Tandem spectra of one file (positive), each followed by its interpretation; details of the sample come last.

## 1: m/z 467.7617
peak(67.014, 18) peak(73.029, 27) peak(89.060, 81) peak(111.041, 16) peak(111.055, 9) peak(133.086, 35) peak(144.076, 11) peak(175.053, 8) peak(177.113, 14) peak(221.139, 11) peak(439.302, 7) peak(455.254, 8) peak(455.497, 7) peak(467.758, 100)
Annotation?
Not annotated. tR 12.6 min.

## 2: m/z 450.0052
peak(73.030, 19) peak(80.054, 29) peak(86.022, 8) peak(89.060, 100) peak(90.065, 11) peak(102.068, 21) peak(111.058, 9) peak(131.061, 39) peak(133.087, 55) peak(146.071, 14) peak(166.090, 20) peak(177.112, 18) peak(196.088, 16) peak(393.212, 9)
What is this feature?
No annotation. tR 12.6 min.

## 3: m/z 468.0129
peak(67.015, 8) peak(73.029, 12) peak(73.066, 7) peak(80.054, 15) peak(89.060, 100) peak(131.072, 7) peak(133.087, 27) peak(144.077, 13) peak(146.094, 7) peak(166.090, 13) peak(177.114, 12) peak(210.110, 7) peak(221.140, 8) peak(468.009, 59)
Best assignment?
No annotation. tR 12.7 min.

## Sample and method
Species: Mus musculus
Acquired on: 6545 Q-TOF LC/MS
Extract: chloroform-methanol-water (1:3:1)
Latitude and longitude as deposited: 40.00 N, 83.02 W
Material: bronchoalveolar lavage fluid
Treatment: IL-10 engineered extracellular vesicles
Health: ARDS (acute respiratory distress syndrome)
Project: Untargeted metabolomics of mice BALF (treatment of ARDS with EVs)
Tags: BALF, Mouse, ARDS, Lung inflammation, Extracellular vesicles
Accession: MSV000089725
